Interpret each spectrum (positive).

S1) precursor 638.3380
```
	223.051: 14
	271.206: 15
	279.115: 17
	335.179: 25
	413.267: 26
	449.339: 15
	453.123: 29
	458.423: 73
	478.391: 33
	509.186: 126 (C25H35O7P2+)
	565.250: 161 (C29H43O7P2+)
	621.311: 999 (C33H51O7P2+)
	638.339: 168 (precursor)
```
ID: Ion formula probably C33H54NO7P2+. Elutes at 4.9 min.
Possible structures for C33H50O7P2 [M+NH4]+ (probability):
  39% CC(C)(C)c1ccc(OP2OCC3(CO2)COP(=O)(Oc2ccc(C(C)(C)C)cc2C(C)(C)C)OC3)c(C(C)(C)C)c1
  61% not listed

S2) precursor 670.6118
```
	252.268: 14 (C17H34N+)
	264.269: 137 (C18H34N+)
	282.280: 22 (C18H36NO+)
	600.609: 8
	612.607: 32
	630.620: 227 (C42H80NO2+)
	644.591: 27
	648.630: 43
	668.476: 5
	670.611: 999 (precursor)
```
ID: A weak lead: Cer 42:2;O2, C42H81NO3, [M+Na]+. Elutes at 8.4 min.

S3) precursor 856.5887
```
	184.073: 78 (C5H15NO4P+)
	623.505: 41
	645.486: 368
	769.480: 332 (C45H70O8P+)
	770.573: 21
	828.554: 999 (C48H79NO8P+)
	856.583: 436 (precursor)
```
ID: Ion formula probably C50H83NO8P+. A better scan would help confirm this. Elutes at 6.1 min.

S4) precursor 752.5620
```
	203.178: 12
	262.253: 8
	269.225: 10
	294.317: 14
	307.299: 18 (C21H39O+)
	337.273: 97 (C21H37O3+)
	339.293: 7
	361.274: 275 (C23H37O3+)
	392.292: 224 (C20H43NO4P+)
	460.284: 8
	466.327: 11
	484.284: 30 (C25H43NO6P+)
	584.580: 26
	587.541: 40 (C39H71O3+)
	602.584: 83 (C40H76NO2+)
	611.538: 111 (C41H71O3+)
	675.565: 10
	709.520: 8
	725.595: 8
	728.561: 339
	743.581: 167
	752.558: 999 (precursor)
```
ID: Ion formula probably C43H79NO7P+. Elutes at 7.3 min.

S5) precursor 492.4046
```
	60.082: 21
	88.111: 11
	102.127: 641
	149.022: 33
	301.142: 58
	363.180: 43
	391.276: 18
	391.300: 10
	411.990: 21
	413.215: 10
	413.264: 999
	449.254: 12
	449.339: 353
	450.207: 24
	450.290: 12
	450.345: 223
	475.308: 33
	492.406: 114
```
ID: Ion formula probably C30H54NO4+. A better scan would help confirm this. Some main peaks are unassigned, so the spectrum may be mixed. Elutes at 8.3 min.

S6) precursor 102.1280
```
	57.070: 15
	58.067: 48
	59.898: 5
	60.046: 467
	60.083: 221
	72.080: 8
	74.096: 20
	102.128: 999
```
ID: Ion formula probably C6H16N+. Elutes at 8.4 min.

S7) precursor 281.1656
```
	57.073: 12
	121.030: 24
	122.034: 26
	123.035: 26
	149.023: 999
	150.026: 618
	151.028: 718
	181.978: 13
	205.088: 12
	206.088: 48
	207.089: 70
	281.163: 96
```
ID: Ion formula probably C16H23O4+. What was isolated is the M+2 isotope of that ion. Elutes at 8.1 min.

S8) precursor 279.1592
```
	57.072: 14
	65.040: 11
	121.029: 82 (C7H5O2+)
	149.023: 999 (C8H5O3+)
	205.086: 174 (C12H13O3+)
	279.160: 120 (precursor)
```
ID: Tentatively Dibutyl phthalate, CCCCOC(=O)c1ccccc1C(=O)OCCCC or a related isomer (C16H22O4, [M+H]+). Elutes at 5.2 min.
Possible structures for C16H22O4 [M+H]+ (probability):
  30% Octyl hydrogen phthalate, CCCCCCCCOC(=O)c1ccccc1C(=O)O
  15% Dibutyl phthalate, CCCCOC(=O)c1ccccc1C(=O)OCCCC
  6% Diisobutyl phthalate, CC(C)COC(=O)c1ccccc1C(=O)OCC(C)C
  3% Butyl isobutyl phthalate, CCCCOC(=O)c1ccccc1C(=O)OCC(C)C
  46% not listed

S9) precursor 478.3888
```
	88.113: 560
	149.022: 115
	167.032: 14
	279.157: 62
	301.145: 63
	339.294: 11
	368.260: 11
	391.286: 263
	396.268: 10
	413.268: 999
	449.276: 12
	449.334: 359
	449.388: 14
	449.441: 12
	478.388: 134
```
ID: Ion formula probably C29H52NO4+. This spectrum alone may not be enough to confirm it. Some main peaks are unassigned, so the spectrum may be mixed. Elutes at 5.2 min.

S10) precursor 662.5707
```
	239.237: 15
	271.243: 18
	289.253: 24
	313.273: 373 (C19H37O3+)
	337.273: 22
	339.292: 100
	341.309: 16
	363.289: 40
	365.304: 17
	389.309: 22
	413.272: 34
	551.505: 999 (C35H67O4+)
	569.503: 13
	586.541: 122 (C35H72NO5+)
	627.534: 318 (C41H71O4+)
	629.517: 100
	645.552: 128
	662.571: 212 (precursor)
```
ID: Ion formula probably C41H76NO5+. Elutes at 7.9 min.

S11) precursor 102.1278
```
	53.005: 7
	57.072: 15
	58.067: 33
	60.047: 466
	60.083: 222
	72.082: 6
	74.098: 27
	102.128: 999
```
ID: Ion formula probably C6H16N+. Elutes at 8.3 min.

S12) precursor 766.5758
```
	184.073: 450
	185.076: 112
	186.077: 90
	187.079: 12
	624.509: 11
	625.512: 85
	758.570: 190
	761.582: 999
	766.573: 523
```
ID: Ion formula probably C44H81NO7P+. Some main peaks are unassigned, so the spectrum may be mixed. Elutes at 6.1 min.

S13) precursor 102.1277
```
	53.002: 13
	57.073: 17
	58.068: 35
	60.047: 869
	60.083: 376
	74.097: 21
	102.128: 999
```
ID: Ion formula probably C6H16N+. Elutes at 5.2 min.

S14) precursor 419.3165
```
	57.072: 147
	71.086: 295 (C5H11+)
	85.101: 161 (C6H13+)
	127.145: 96
	147.119: 46
	148.114: 41
	149.023: 999 (C8H5O3+)
	167.034: 96 (C8H7O4+)
	215.145: 36
	231.007: 29
	271.209: 51
	275.167: 130
	279.112: 56
	281.124: 44
	293.172: 77
	293.186: 42
	335.131: 208
	335.174: 112
	335.266: 31
	337.185: 31
	363.109: 52
	419.316: 529 (precursor)
```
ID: Tentatively Diisononyl phthalate, CC(C)CCCCCCOC(=O)c1ccccc1C(=O)OCCCCCCC(C)C or a related isomer (C26H42O4, [M+H]+). A better scan would help confirm this. Elutes at 4.6 min.
Possible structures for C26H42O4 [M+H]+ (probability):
  36% Diisononyl phthalate, CC(C)CCCCCCOC(=O)c1ccccc1C(=O)OCCCCCCC(C)C
  8% Bis(3,5,5-trimethylhexyl) phthalate, CC(CCOC(=O)c1ccccc1C(=O)OCCC(C)CC(C)(C)C)CC(C)(C)C
  4% Dinonyl phthalate, CCCCCCCCCOC(=O)c1ccccc1C(=O)OCCCCCCCCC
  52% not listed

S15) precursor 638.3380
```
	223.053: 19
	271.208: 10
	279.114: 17
	321.029: 13
	335.176: 17
	377.090: 25
	417.161: 38
	451.374: 37
	453.118: 23
	467.245: 32
	493.193: 53
	509.180: 87
	543.478: 23
	561.489: 85
	565.249: 59 (C29H43O7P2+)
	578.516: 37
	590.451: 160
	621.312: 999 (C33H51O7P2+)
	638.340: 257 (precursor)
```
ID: Ion formula probably C33H54NO7P2+. Elutes at 4.6 min.
Possible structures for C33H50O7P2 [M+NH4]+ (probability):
  39% CC(C)(C)c1ccc(OP2OCC3(CO2)COP(=O)(Oc2ccc(C(C)(C)C)cc2C(C)(C)C)OC3)c(C(C)(C)C)c1
  61% not listed

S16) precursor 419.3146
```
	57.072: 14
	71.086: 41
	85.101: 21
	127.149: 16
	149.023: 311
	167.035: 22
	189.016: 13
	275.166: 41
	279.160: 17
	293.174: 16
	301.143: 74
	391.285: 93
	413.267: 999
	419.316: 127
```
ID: Ion formula C26H43O4+; adduct and structure open. Some main peaks are unassigned, so the spectrum may be mixed. Elutes at 4.9 min.

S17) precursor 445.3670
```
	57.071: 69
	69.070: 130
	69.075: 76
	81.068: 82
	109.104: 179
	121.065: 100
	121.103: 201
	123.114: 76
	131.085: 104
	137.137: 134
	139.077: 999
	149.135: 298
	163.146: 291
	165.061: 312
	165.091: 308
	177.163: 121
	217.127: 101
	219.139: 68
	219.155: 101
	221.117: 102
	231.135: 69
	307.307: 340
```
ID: Low-mass fragments fit 131.085 C10H11+, 121.065 C8H9O+, 69.070 C5H9+. Elutes at 6.7 min.

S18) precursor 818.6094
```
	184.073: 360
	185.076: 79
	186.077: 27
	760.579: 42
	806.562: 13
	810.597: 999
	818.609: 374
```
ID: Ion formula probably C48H85NO7P+. Some main peaks are unassigned, so the spectrum may be mixed. Elutes at 6.3 min.

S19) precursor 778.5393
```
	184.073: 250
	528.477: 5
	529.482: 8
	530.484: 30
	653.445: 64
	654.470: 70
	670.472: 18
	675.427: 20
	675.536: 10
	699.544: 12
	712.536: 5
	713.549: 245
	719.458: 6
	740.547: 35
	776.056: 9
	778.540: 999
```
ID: Ion C44H77NO8P+, likely [M+H]+ of C44H76NO8P; structure open. Elutes at 5.4 min.

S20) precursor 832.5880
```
	184.073: 219 (C5H15NO4P+)
	185.077: 6
	785.583: 133
	829.932: 7
	832.585: 999 (precursor)
```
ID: Ion C48H83NO8P+, likely [M+H]+ of C48H82NO8P; structure open. Elutes at 6.2 min.

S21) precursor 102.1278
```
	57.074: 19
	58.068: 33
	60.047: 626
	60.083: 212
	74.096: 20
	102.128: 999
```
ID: Ion formula probably C6H16N+. Elutes at 8.0 min.

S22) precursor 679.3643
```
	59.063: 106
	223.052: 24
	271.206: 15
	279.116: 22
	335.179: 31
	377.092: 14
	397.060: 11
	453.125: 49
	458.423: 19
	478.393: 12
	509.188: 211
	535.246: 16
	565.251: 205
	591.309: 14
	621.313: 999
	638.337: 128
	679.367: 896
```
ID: Candidate ion formulas, none certain: C31H55N2O14+ 0.28. Elutes at 4.9 min.

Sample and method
Method: QTOF positive mode
Run type: pooled QC
Project: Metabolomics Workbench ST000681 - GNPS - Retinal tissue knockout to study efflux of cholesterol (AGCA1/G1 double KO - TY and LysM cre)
